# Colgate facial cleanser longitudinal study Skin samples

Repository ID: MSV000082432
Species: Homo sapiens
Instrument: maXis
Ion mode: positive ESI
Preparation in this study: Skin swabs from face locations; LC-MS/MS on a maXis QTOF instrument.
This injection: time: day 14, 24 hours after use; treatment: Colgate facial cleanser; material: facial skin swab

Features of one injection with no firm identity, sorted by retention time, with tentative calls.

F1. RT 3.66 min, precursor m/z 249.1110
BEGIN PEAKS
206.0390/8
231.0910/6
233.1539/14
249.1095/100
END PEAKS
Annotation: The ion is C12H18NaO4+. Another ion of the same compound would help confirm this.

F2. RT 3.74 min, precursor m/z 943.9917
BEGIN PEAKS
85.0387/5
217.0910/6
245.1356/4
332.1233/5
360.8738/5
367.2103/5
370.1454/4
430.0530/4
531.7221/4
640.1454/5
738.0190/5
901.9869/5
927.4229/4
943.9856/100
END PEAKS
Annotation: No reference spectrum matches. No formula scored well. Losses from the precursor: C2H2O to 901.9869. Small ions: 85.0387 C3H5N2O+.

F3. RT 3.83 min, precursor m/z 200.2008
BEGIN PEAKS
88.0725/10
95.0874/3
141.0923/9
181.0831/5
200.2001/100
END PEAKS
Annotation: The ion is C12H26NO+.
